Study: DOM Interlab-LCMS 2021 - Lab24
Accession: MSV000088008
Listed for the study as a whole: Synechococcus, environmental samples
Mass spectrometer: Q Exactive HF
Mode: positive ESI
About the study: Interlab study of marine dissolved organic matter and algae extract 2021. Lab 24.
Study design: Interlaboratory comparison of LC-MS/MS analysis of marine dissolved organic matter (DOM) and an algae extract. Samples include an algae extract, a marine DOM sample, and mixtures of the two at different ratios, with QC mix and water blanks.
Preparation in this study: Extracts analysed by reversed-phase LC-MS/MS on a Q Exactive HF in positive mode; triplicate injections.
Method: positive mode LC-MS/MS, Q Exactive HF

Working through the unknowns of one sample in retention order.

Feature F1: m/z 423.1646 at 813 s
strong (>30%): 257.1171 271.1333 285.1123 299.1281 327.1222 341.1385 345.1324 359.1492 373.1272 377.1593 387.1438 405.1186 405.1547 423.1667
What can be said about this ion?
Likely formula C21H26O9 ([M+H]+, ion C21H27O9+).
Peak formulas, by exact mass: 423.1667 C21H27O9+ precursor | 405.1547 C21H25O8+ (H2O lost) | 387.1438 C21H23O7+ (2 H2O lost) | 377.1593 C20H25O7+ (CH2O2 lost) | 359.1492 C20H23O6+ (CH2O2 + H2O lost) | 341.1385 C20H21O5+ (CH6O4 lost) | 327.1222 C19H19O5+ (C2H8O4 lost) | 299.1281 C18H19O4+ | 285.1123 C17H17O4+ | 271.1333 C17H19O3+ | 257.1171 C16H17O3+

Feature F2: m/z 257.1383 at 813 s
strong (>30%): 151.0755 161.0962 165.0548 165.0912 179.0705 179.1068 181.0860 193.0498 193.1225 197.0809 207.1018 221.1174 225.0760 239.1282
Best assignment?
Likely formula C13H20O5 ([M+H]+, ion C13H21O5+).
Peak formulas, by exact mass: 239.1282 C13H19O4+ (H2O lost) | 221.1174 C13H17O3+ (2 H2O lost) | 207.1018 C12H15O3+ (CH6O2 lost) | 197.0809 C10H13O4+ (C3H8O lost) | 193.1225 C12H17O2+ (CH2O2 + H2O lost) | 181.0860 C10H13O3+ (C3H8O2 lost) | 179.1068 C11H15O2+ (C2H6O3 lost) | 179.0705 C10H11O3+ (C3H10O2 lost) | 165.0912 C10H13O2+ (C3H8O3 lost) | 161.0962 C11H13O+ (C2H8O4 lost) | 151.0755 C9H11O2+

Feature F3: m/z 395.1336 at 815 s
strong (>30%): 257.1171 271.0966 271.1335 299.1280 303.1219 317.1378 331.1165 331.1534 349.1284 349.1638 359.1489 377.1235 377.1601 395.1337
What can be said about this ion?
Likely formula C19H22O9 ([M+H]+, ion C19H23O9+).
Peak formulas, by exact mass: 395.1337 C19H23O9+ precursor | 377.1235 C19H21O8+ (H2O lost) | 349.1284 C18H21O7+ (CH2O2 lost) | 317.1378 C18H21O5+ (CH2O4 lost) | 303.1219 C17H19O5+ (C2H4O4 lost) | 299.1280 C18H19O4+ (CH4O5 lost) | 271.1335 C17H19O3+ | 271.0966 C16H15O4+ | 257.1171 C16H17O3+

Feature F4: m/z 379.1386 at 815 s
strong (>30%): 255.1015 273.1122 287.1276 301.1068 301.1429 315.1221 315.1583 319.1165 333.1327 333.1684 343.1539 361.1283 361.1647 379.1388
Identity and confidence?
Likely formula C19H22O8 ([M+H]+, ion C19H23O8+).
Peak formulas, by exact mass: 379.1388 C19H23O8+ precursor | 361.1283 C19H21O7+ (H2O lost) | 333.1327 C18H21O6+ (CH2O2 lost) | 315.1221 C18H19O5+ (CH2O2 + H2O lost) | 301.1429 C18H21O4+ (CH2O4 lost) | 301.1068 C17H17O5+ (C2H6O3 lost) | 287.1276 C17H19O4+ (C2H4O4 lost) | 273.1122 C16H17O4+ | 255.1015 C16H15O3+

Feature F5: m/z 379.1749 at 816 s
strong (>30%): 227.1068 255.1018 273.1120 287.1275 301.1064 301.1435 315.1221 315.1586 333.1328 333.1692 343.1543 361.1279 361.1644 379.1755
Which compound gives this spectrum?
Likely formula C20H26O7 ([M+H]+, ion C20H27O7+).
Peak formulas, by exact mass: 379.1755 C20H27O7+ precursor | 361.1644 C20H25O6+ (H2O lost) | 343.1543 C20H23O5+ (2 H2O lost) | 333.1692 C19H25O5+ (CH2O2 lost) | 333.1328 C18H21O6+ (C2H6O lost) | 315.1586 C19H23O4+ (CH2O2 + H2O lost) | 315.1221 C18H19O5+ (C2H8O2 lost) | 301.1435 C18H21O4+ (C2H6O3 lost) | 301.1064 C17H17O5+ (C3H10O2 lost) | 287.1275 C17H19O4+ (C3H8O3 lost) | 273.1120 C16H17O4+ | 227.1068 C15H15O2+

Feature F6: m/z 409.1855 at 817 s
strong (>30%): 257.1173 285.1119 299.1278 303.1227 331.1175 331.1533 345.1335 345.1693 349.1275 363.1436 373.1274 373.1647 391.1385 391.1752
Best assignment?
Likely formula C21H28O8 ([M+H]+, ion C21H29O8+).
Peak formulas, by exact mass: 391.1752 C21H27O7+ (H2O lost) | 373.1647 C21H25O6+ (2 H2O lost) | 363.1436 C19H23O7+ (C2H6O lost) | 349.1275 C18H21O7+ (C3H8O lost) | 345.1693 C20H25O5+ (CH2O2 + H2O lost) | 345.1335 C19H21O6+ (C2H8O2 lost) | 331.1533 C19H23O5+ (C2H6O3 lost) | 331.1175 C18H19O6+ (C3H10O2 lost) | 303.1227 C17H19O5+ | 299.1278 C18H19O4+ | 257.1173 C16H17O3+

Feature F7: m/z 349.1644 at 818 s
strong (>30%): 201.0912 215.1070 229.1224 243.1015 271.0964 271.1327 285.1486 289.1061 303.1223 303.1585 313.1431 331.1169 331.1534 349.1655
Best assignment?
Likely formula C19H24O6 ([M+H]+, ion C19H25O6+).
Peak formulas, by exact mass: 349.1655 C19H25O6+ precursor | 331.1534 C19H23O5+ (H2O lost) | 313.1431 C19H21O4+ (2 H2O lost) | 303.1585 C18H23O4+ (CH2O2 lost) | 303.1223 C17H19O5+ (C2H6O lost) | 285.1486 C18H21O3+ (CH2O2 + H2O lost) | 271.1327 C17H19O3+ (C2H6O3 lost) | 271.0964 C16H15O4+ (C3H10O2 lost) | 243.1015 C15H15O3+ | 229.1224 C15H17O2+ | 215.1070 C14H15O2+ | 201.0912 C13H13O2+

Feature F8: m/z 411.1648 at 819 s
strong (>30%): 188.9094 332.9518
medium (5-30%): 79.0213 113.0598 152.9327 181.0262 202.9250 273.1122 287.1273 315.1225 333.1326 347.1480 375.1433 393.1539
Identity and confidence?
Likely formula C20H26O9 ([M+H]+, ion C20H27O9+). Much of the strong signal is not assigned to this ion.

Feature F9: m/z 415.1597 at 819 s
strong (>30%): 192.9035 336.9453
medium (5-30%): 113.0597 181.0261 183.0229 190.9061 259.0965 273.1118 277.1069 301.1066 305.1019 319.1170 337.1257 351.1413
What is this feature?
Best ion formula, uncertain: C19H27O10+. This scan alone may not settle the call.

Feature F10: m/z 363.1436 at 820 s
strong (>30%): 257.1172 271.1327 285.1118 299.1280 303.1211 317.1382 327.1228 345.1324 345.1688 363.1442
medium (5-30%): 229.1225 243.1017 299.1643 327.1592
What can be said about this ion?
Likely formula C19H22O7 ([M+H]+, ion C19H23O7+).
Peak formulas, by exact mass: 363.1442 C19H23O7+ precursor | 327.1228 C19H19O5+ (2 H2O lost) | 317.1382 C18H21O5+ (CH2O2 lost) | 299.1280 C18H19O4+ (CH2O2 + H2O lost) | 285.1118 C17H17O4+ (C2H6O3 lost) | 271.1327 C17H19O3+ (C2H4O4 lost) | 257.1172 C16H17O3+ | 243.1017 C15H15O3+ | 229.1225 C15H17O2+
Structure candidates for C19H22O7 [M+H]+, most likely first: Nagilactone C, CC(C)c1oc(=O)cc2c1C(O)C1OC(=O)C3(C)C(O)C4OC4C2(C)C13 0.07 | COC(=O)CC1OC(=O)C=C2C3(C)CCCC4(C)C(=O)OC(C43)C3OC213 0.03 | none of these 0.90

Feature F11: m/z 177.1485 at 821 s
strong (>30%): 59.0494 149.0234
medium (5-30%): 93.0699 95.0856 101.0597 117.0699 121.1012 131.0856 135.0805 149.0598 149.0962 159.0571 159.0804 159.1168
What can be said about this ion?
Likely formula C9H20O3 ([M+H]+, ion C9H21O3+).

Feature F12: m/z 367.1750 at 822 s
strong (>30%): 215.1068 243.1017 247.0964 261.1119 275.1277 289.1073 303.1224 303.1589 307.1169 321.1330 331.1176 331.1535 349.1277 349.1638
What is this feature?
Likely formula C19H26O7 ([M+H]+, ion C19H27O7+).
Peak formulas, by exact mass: 349.1638 C19H25O6+ (H2O lost) | 331.1535 C19H23O5+ (2 H2O lost) | 321.1330 C17H21O6+ (C2H6O lost) | 307.1169 C16H19O6+ (C3H8O lost) | 303.1589 C18H23O4+ (CH2O2 + H2O lost) | 303.1224 C17H19O5+ (C2H8O2 lost) | 289.1073 C16H17O5+ (C3H10O2 lost) | 275.1277 C16H19O4+ (C3H8O3 lost) | 261.1119 C15H17O4+ | 247.0964 C14H15O4+ | 215.1068 C14H15O2+

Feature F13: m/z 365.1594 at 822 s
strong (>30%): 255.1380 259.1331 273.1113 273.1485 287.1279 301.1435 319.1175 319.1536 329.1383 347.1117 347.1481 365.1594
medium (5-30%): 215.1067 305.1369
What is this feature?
Likely formula C19H24O7 ([M+H]+, ion C19H25O7+).
Peak formulas, by exact mass: 365.1594 C19H25O7+ precursor | 329.1383 C19H21O5+ (2 H2O lost) | 319.1536 C18H23O5+ (CH2O2 lost) | 319.1175 C17H19O6+ (C2H6O lost) | 301.1435 C18H21O4+ (CH2O2 + H2O lost) | 287.1279 C17H19O4+ (C2H6O3 lost) | 273.1485 C17H21O3+ (C2H4O4 lost) | 259.1331 C16H19O3+ | 255.1380 C17H19O2+ | 215.1067 C14H15O2+

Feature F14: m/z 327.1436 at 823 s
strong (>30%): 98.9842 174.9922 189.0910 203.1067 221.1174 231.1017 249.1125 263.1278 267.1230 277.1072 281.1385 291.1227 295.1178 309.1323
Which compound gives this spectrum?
Likely formula C16H22O7 ([M+H]+, ion C16H23O7+).
Peak formulas, by exact mass: 295.1178 C15H19O6+ (CH4O lost) | 291.1227 C16H19O5+ (2 H2O lost) | 281.1385 C15H21O5+ (CH2O2 lost) | 277.1072 C15H17O5+ (CH6O2 lost) | 267.1230 C14H19O5+ (C2H4O2 lost) | 263.1278 C15H19O4+ (CH2O2 + H2O lost) | 249.1125 C14H17O4+ (C2H6O3 lost) | 231.1017 C14H15O3+ (C2H8O4 lost) | 221.1174 C13H17O3+ | 203.1067 C13H15O2+ | 189.0910 C12H13O2+

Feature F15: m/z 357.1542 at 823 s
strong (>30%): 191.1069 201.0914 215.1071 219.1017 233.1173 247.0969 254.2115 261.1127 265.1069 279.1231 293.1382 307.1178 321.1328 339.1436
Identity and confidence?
Likely formula C17H24O8 ([M+H]+, ion C17H25O8+).
Peak formulas, by exact mass: 339.1436 C17H23O7+ (H2O lost) | 321.1328 C17H21O6+ (2 H2O lost) | 307.1178 C16H19O6+ (CH6O2 lost) | 293.1382 C16H21O5+ (CH2O2 + H2O lost) | 279.1231 C15H19O5+ (C2H6O3 lost) | 265.1069 C14H17O5+ (C3H8O3 lost) | 261.1127 C15H17O4+ (C2H8O4 lost) | 247.0969 C14H15O4+ | 233.1173 C14H17O3+ | 219.1017 C13H15O3+ | 215.1071 C14H15O2+ | 191.1069 C12H15O2+

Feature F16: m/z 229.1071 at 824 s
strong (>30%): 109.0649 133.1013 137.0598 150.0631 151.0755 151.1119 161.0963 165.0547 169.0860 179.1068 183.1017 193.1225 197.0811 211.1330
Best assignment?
Likely formula C11H16O5 ([M+H]+, ion C11H17O5+).
Peak formulas, by exact mass: 197.0811 C10H13O4+ (CH4O lost) | 183.1017 C10H15O3+ (CH2O2 lost) | 169.0860 C9H13O3+ (C2H4O2 lost) | 165.0547 C9H9O3+ (C2H8O2 lost) | 151.1119 C10H15O+ (CH2O4 lost) | 151.0755 C9H11O2+ (C2H6O3 lost) | 137.0598 C8H9O2+ (C3H8O3 lost) | 133.1013 C10H13+ (CH4O5 lost) | 109.0649 C7H9O+

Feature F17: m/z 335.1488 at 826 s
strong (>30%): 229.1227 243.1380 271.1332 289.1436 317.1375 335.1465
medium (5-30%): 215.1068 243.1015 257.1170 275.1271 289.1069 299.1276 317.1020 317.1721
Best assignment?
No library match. Formula: undetermined. Mass differences fit H2O to 317.1375, CH2O2 to 289.1436, C2H4O2 to 275.1271, CH2O2 + H2O to 271.1332.

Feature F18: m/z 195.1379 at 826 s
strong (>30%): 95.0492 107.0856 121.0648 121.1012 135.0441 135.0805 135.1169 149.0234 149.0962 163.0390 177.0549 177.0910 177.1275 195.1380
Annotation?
Composition C12H19O2+; not identified further.
Peak formulas, by exact mass: 195.1380 C12H19O2+ precursor | 177.1275 C12H17O+ (H2O lost) | 149.0962 C10H13O+ (C2H6O lost) | 135.1169 C10H15+ (C2H4O2 lost) | 135.0805 C9H11O+ (C3H8O lost) | 121.1012 C9H13+ (C3H6O2 lost) | 121.0648 C8H9O+ (C4H10O lost) | 107.0856 C8H11+ (C4H8O2 lost) | 95.0492 C6H7O+

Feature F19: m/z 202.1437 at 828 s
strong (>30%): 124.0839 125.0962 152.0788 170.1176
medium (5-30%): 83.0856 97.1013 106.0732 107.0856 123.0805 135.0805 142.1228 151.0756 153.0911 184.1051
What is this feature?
Likely formula C10H19NO3 ([M+H]+, ion C10H20NO3+).
Peak formulas, by exact mass: 170.1176 C9H16NO2+ (CH4O lost) | 153.0911 C9H13O2+ (CH7NO lost) | 142.1228 C8H16NO+ (C2H4O2 lost) | 135.0805 C9H11O+ (CH9NO2 lost) | 125.0962 C8H13O+ (C2H7NO2 lost) | 123.0805 C8H11O+ (C2H9NO2 lost) | 107.0856 C8H11+ (C2H9NO3 lost) | 97.1013 C7H13+ | 83.0856 C6H11+
Structure candidates for C10H19NO3 [M+H]+, most likely first: methyl 9-amino-9-oxononanoate, COC(=O)CCCCCCCC(N)=O 0.27 | none of these 0.73

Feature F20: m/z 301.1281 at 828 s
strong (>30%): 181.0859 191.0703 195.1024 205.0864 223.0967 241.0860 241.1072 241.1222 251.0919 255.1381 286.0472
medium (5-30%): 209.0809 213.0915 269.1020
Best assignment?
Best ion formula, uncertain: C14H21O7+. Another ion of the same compound would help confirm this.
Peak formulas, by exact mass: 269.1020 C13H17O6+ (CH4O lost) | 251.0919 C13H15O5+ (CH6O2 lost) | 241.1072 C12H17O5+ (C2H4O2 lost) | 223.0967 C12H15O4+ (C2H6O3 lost) | 209.0809 C11H13O4+ (C3H8O3 lost) | 205.0864 C12H13O3+ (C2H8O4 lost) | 195.1024 C11H15O3+ | 191.0703 C11H11O3+ | 181.0859 C10H13O3+

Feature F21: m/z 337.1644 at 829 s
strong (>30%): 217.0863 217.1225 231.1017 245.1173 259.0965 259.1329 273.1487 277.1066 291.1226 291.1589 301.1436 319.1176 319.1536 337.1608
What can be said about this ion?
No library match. Formula: undetermined. Mass differences fit H2O to 319.1536, 2 H2O to 301.1436, C2H6O to 291.1226, CH2O2 + H2O to 273.1487.

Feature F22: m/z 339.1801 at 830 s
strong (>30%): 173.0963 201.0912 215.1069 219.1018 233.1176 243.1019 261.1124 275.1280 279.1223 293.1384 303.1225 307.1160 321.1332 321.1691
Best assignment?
Best ion formula, uncertain: C18H27O6+.
Peak formulas, by exact mass: 321.1691 C18H25O5+ (H2O lost) | 293.1384 C16H21O5+ (C2H6O lost) | 279.1223 C15H19O5+ (C3H8O lost) | 275.1280 C16H19O4+ (C2H8O2 lost) | 261.1124 C15H17O4+ (C3H10O2 lost) | 243.1019 C15H15O3+ (C3H12O3 lost) | 233.1176 C14H17O3+ | 219.1018 C13H15O3+ | 173.0963 C12H13O+

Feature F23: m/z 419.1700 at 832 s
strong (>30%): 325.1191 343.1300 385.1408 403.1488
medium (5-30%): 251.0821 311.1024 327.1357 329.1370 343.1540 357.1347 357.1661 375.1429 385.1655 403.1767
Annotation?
Reads as metal adduct ion.

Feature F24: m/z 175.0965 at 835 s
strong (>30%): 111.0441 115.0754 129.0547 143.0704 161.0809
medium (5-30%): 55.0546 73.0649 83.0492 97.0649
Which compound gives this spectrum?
Likely Dimethyl adipate, COC(=O)CCCCC(=O)OC (C8H14O4, [M+H]+).
Peak formulas, by exact mass: 161.0809 C7H13O4+ (CH2 lost) | 143.0704 C7H11O3+ (CH4O lost) | 129.0547 C6H9O3+ (C2H6O lost) | 115.0754 C6H11O2+ from *CCCCC(=O)OC | 111.0441 C6H7O2+ (C2H8O2 lost) | 97.0649 C6H9O+ (C2H6O3 lost) | 83.0492 C5H7O+ (C3H8O3 lost) | 73.0649 C4H9O+ | 55.0546 C4H7+
Structure candidates for C8H14O4 [M+H]+, most likely first: Dimethyl adipate, COC(=O)CCCCC(=O)OC 0.76 | none of these 0.24

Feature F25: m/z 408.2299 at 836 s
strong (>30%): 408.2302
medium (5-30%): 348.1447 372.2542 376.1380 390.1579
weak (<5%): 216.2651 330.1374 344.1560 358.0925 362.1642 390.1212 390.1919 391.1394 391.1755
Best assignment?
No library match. Formula: undetermined. Mass differences fit HCl to 372.2542.

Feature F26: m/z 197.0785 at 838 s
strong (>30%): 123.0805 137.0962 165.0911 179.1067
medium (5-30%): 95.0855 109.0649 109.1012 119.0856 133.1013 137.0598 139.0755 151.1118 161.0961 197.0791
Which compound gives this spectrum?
Best ion formula, uncertain: C8H14NaO4+. This scan alone may not settle the call. Much of the strong signal is not assigned to this ion.

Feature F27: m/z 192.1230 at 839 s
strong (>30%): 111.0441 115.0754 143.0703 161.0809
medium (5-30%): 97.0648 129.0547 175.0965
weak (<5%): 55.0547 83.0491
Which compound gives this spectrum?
Likely Dimethyl adipate, COC(=O)CCCCC(=O)OC (C8H14O4, [M+NH4]+).
Peak formulas, by exact mass: 175.0965 C8H15O4+ (NH3 lost) | 161.0809 C7H13O4+ (CH5N lost) | 143.0703 C7H11O3+ (CH7NO lost) | 129.0547 C6H9O3+ (C2H9NO lost) | 115.0754 C6H11O2+ from *CCCCC(=O)OC | 111.0441 C6H7O2+ (C2H11NO2 lost) | 97.0648 C6H9O+ (C2H9NO3 lost)
Structure candidates for C8H14O4 [M+NH4]+, most likely first: Dimethyl adipate, COC(=O)CCCCC(=O)OC 0.78 | none of these 0.22

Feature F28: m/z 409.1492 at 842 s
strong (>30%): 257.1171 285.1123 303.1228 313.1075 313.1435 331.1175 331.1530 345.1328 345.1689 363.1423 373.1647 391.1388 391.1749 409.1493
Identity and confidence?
Likely formula C20H24O9 ([M+H]+, ion C20H25O9+).
Peak formulas, by exact mass: 409.1493 C20H25O9+ precursor | 391.1388 C20H23O8+ (H2O lost) | 345.1328 C19H21O6+ (CH2O2 + H2O lost) | 331.1175 C18H19O6+ (C2H6O3 lost) | 313.1435 C19H21O4+ (CH4O5 lost) | 313.1075 C18H17O5+ (C2H8O4 lost) | 303.1228 C17H19O5+ | 285.1123 C17H17O4+ | 257.1171 C16H17O3+

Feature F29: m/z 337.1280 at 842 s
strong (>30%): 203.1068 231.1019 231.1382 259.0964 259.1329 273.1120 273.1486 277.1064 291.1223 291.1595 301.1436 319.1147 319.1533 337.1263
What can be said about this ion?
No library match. Formula: undetermined. Mass differences fit CH2O2 to 291.1223, C2H4O2 to 277.1064, CH2O2 + H2O to 273.1120.
